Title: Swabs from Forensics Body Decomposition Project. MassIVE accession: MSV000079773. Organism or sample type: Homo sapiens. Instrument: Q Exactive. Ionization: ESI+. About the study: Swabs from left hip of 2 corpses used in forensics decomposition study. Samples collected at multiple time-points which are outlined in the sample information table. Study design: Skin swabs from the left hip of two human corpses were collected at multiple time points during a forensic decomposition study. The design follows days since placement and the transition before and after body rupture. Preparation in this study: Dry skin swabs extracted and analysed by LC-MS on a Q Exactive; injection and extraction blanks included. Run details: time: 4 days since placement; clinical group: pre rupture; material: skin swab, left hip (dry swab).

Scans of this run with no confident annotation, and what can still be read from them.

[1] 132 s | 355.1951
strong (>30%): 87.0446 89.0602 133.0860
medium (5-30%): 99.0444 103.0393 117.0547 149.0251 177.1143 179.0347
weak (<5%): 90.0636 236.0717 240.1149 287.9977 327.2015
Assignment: Ion C15H31O9+, likely [M+H]+ of C15H30O9; structure open. Estimated probability 0.84.
Candidates for C15H30O9 [M+H]+, with the chance of each: O=C(O)CCOCCOCCOCCOCCOCCOCCO: 23%; COC(=O)COCCOCCOCCOCCOCCOCCO: 6%; something else: 71%

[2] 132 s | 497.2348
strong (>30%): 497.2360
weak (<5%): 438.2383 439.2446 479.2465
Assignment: The ion is C20H42KO11+. This ion alone may not settle the call.

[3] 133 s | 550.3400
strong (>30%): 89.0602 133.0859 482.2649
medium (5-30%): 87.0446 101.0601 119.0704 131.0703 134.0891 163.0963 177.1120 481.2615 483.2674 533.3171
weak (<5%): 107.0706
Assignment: Precursor loses NH3 to 533.3171. Ion C23H52NO13+, likely [M+NH4]+ of C23H48O13; structure open. A better scan would help confirm this. Estimated probability 0.84.

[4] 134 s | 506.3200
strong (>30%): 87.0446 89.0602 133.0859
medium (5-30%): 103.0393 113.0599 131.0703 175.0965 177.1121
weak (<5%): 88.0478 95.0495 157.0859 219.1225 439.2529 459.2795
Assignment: Main product ions: 89.0602 C4H9O2+, 87.0446 C4H7O2+. Ion formula probably C21H48NO12+. Estimated probability 0.69.
Candidates for C21H44O12 [M+NH4]+, with the chance of each: OCCOCCOCC(COCCOCCO)(COCCOCCO)COCCOCCO: 10%; COC(O)COCCOCCOCCOCCOCCOCCOCCOCCOCCO: 5%; something else: 85%

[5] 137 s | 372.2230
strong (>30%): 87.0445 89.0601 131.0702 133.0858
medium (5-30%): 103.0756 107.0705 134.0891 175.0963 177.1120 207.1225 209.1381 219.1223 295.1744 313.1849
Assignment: Assigned ions: 175.0963 C8H15O4+, 131.0702 C6H11O3+, 89.0601 C4H9O2+, 87.0445 C4H7O2+. Ion C15H34NO9+, likely [M+NH4]+ of C15H30O9; structure open. Estimated probability 0.85.
Candidates for C15H30O9 [M+NH4]+, with the chance of each: O=C(O)CCOCCOCCOCCOCCOCCOCCO: 12%; CC(=O)OCCOCCOCCOCCOCCOCCOCO (in silico): 5%; CC(=O)OCOCCOCCOCCOCCOCCOCCO (in silico): 4%; something else: 79%

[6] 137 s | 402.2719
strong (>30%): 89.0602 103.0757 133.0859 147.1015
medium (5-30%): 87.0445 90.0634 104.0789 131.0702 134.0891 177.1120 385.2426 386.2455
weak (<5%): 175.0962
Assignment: Likely COCCOCCOCCOCCOCCOCCOCCOCCO (C17H36O9, [M+NH4]+). Likely class: Organooxygen compounds. Estimated probability 0.77.
Candidates for C17H36O9 [M+NH4]+, with the chance of each: COCCOCCOCCOCCOCCOCCOCCOCCO: 77%; something else: 23%

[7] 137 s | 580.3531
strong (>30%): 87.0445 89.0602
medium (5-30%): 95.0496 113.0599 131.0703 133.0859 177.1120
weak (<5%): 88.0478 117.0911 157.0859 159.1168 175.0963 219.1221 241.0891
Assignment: Ion formula probably C24H54NO14+. Likely class: Organooxygen compounds. Estimated probability 0.66.
Candidates for C24H50O14 [M+NH4]+, with the chance of each: OCCOCCOCCOCCOCCOCCOCCOCCOCCOCCOCCOCCOO: 20%; OCCOCCOCCOCCOCCOCCOOCCOCCOCCOCCOCCOCCO: 4%; something else: 76%

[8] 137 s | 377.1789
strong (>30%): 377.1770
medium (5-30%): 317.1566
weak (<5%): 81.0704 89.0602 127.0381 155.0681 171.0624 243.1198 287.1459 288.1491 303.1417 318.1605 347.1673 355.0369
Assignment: Ion C15H30NaO9+, likely [M+Na]+ of C15H30O9; structure open. This ion alone may not settle the call. Estimated probability 0.81.

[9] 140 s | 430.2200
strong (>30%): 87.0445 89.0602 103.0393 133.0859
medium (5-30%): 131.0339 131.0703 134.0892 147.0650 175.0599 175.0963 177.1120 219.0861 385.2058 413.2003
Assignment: Low-mass fragments fit 103.0393 C4H7O3+, 89.0602 C4H9O2+, 87.0445 C4H7O2+. Possible markers: 89.0602 (polyethylene glycol unit). No formula scored well. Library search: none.

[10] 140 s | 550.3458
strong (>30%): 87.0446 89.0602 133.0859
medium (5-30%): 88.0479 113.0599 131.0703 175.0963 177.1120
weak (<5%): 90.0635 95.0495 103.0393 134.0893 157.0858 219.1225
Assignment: Fragment formulas: 89.0602 C4H9O2+, 87.0446 C4H7O2+. Ion C23H52NO13+, likely [M+NH4]+ of C23H48O13; structure open. Estimated probability 0.87.

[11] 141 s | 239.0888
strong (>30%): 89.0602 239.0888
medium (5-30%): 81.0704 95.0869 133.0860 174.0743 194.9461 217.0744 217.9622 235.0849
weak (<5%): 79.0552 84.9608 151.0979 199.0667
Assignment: Fragments: 89.0602 C4H9O2+, 81.0704 C6H9+, 79.0552 C6H7+. Ion formula probably C10H16NaO5+. Estimated probability 0.57.

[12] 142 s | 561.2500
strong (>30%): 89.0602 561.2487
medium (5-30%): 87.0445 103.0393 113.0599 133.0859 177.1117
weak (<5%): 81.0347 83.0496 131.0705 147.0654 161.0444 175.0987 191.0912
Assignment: Low-mass fragments fit 103.0393 C4H7O3+, 89.0602 C4H9O2+, 87.0445 C4H7O2+, 83.0496 C5H7O+, 81.0347 C5H5O+. Possible markers: 89.0602 (polyethylene glycol unit). Formula candidates: C21H41N2O15+ (score 0.20, explains 89%); C33H37O8+ (score 0.15, explains 87%). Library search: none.

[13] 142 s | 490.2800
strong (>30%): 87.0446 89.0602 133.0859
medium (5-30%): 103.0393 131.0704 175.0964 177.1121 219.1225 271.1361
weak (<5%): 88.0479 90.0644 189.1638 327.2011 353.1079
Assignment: Low-mass fragments fit 103.0393 C4H7O3+, 89.0602 C4H9O2+, 87.0446 C4H7O2+. Possible markers: 89.0602 (polyethylene glycol unit). Formula candidates: C27H40NO7+ (score 0.44, explains 77%); C24H44NO7S+ (score 0.14, explains 86%). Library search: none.

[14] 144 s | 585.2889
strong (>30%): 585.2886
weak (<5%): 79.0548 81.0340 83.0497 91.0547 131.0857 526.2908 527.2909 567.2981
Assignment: Ion formula probably C24H50KO13+. A better scan would help confirm this.

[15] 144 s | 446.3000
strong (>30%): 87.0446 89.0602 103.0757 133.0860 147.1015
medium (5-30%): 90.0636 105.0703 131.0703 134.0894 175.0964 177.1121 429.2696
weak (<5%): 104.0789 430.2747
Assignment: Low-mass fragments fit 105.0703 C8H9+, 89.0602 C4H9O2+, 87.0446 C4H7O2+. Possible markers: 89.0602 (polyethylene glycol unit). No formula scored well. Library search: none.

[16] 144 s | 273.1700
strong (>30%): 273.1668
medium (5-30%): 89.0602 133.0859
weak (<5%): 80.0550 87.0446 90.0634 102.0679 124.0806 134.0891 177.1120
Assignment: Formula candidates: C14H25O5+ (score 0.71, explains 72%). Top candidate: [M+H]+ of C14H24O5. If C14H25O5+: fragment formulas: 89.0602 C4H9O2+, 87.0446 C4H7O2+. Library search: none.

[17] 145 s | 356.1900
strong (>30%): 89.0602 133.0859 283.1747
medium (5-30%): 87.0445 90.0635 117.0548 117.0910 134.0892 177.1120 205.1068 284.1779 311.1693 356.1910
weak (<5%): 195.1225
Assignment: Precursor loses CH3NO to 311.1693. Low-mass fragments fit 117.0548 C5H9O3+, 89.0602 C4H9O2+, 87.0445 C4H7O2+. Possible markers: 89.0602 (polyethylene glycol unit). Formula candidates: C14H30NO9+ (score 0.49, explains 80%); C18H30NO4S+ (score 0.15, explains 73%). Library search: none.

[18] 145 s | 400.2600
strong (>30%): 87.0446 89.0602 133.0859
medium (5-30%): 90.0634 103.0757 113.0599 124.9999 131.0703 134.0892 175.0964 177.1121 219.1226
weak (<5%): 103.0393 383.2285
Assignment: Ion formula probably C18H39O9+. What was isolated is the M+1 isotope of that ion. Estimated probability 0.56.

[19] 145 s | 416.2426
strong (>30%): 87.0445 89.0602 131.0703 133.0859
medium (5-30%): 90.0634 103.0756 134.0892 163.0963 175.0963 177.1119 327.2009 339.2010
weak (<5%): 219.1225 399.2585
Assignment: Ion formula probably C24H34NO5+. This spectrum alone may not be enough to confirm it. Estimated probability 0.52.

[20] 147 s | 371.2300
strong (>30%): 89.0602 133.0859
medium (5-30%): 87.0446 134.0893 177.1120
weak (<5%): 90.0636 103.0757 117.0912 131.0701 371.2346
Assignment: Likely Octaethylene glycol, OCCOCCOCCOCCOCCOCCOCCOCCO (C16H34O9, [M+H]+). Estimated probability 0.76.
Candidates for C16H34O9 [M+H]+, with the chance of each: Octaethylene glycol, OCCOCCOCCOCCOCCOCCOCCOCCO: 76%; something else: 24%

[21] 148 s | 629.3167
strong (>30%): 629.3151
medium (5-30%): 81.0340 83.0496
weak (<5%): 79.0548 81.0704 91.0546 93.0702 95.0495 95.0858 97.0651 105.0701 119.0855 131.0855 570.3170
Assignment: Low-mass fragments fit 131.0855 C10H11+, 105.0701 C8H9+, 83.0496 C5H7O+, 81.0340 C5H5O+, 79.0548 C6H7+. Formula candidates: C31H49O13+ (score 0.28, explains 96%). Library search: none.

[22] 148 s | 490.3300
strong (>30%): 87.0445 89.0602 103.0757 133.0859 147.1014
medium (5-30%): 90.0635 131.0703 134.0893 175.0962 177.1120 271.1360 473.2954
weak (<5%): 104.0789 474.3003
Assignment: Low-mass fragments fit 89.0602 C4H9O2+, 87.0445 C4H7O2+. Possible markers: 89.0602 (polyethylene glycol unit). No formula scored well. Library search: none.

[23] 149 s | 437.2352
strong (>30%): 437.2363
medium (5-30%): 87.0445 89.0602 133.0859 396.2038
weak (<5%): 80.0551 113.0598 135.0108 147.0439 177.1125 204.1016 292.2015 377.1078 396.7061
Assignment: Fragments: 89.0602 C4H9O2+, 87.0445 C4H7O2+. [M+Na]+ of C18H38O10; a weak lead is Nonaethylene glycol, OCCOCCOCCOCCOCCOCCOCCOCCOCCO or something close to it. Estimated probability 0.50.
Candidates for C18H38O10 [M+Na]+, with the chance of each: Nonaethylene glycol, OCCOCCOCCOCCOCCOCCOCCOCCOCCO: 38%; something else: 62%

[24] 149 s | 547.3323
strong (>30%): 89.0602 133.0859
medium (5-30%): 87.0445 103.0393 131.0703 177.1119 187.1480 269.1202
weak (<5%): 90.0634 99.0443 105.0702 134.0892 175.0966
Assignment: Likely dodecaethylene glycol, OCCOCCOCCOCCOCCOCCOCCOCCOCCOCCOCCOCCO (C24H50O13, [M+H]+). Estimated probability 0.80.
Candidates for C24H50O13 [M+H]+, with the chance of each: dodecaethylene glycol, OCCOCCOCCOCCOCCOCCOCCOCCOCCOCCOCCOCCO: 80%; something else: 20%

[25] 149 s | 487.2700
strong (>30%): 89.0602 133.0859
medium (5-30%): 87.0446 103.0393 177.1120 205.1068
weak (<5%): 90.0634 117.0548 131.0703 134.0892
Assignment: Low-mass fragments fit 103.0393 C4H7O3+, 89.0602 C4H9O2+, 87.0446 C4H7O2+. Possible markers: 89.0602 (polyethylene glycol unit). Formula candidates: C28H39O7+ (score 0.38, explains 86%). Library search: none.

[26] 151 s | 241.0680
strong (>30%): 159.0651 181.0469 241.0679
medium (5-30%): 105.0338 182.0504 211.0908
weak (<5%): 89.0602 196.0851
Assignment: Precursor loses C2H4O2 to 181.0469. Likely triacetin, CC(=O)OCC(COC(C)=O)OC(C)=O (C9H14O6, [M+Na]+). Estimated probability 0.87.
Candidates for C9H14O6 [M+Na]+, with the chance of each: triacetin, CC(=O)OCC(COC(C)=O)OC(C)=O: 87%; something else: 13%

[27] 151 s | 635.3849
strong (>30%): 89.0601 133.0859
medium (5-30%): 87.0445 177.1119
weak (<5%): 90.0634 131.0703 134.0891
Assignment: Likely HO-PEG14-OH, OCCOCCOCCOCCOCCOCCOCCOCCOCCOCCOCCOCCOCCOCCO (C28H58O15, [M+H]+). Estimated probability 0.83.
Candidates for C28H58O15 [M+H]+, with the chance of each: HO-PEG14-OH, OCCOCCOCCOCCOCCOCCOCCOCCOCCOCCOCCOCCOCCOCCO: 83%; something else: 17%

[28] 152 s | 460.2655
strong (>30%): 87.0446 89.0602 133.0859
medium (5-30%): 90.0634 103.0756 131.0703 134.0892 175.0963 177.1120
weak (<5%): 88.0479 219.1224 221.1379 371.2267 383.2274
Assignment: Low-mass fragments fit 89.0602 C4H9O2+, 87.0446 C4H7O2+. Possible markers: 89.0602 (polyethylene glycol unit). Formula candidates: C21H38N3O8+ (score 0.13, explains 85%). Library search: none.

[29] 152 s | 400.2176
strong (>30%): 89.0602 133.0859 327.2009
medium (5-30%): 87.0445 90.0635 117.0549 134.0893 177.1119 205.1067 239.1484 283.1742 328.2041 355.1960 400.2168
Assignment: Precursor loses CH3NO to 355.1960. Ion formula probably C16H34NO10+. This spectrum alone may not be enough to confirm it. Estimated probability 0.62.
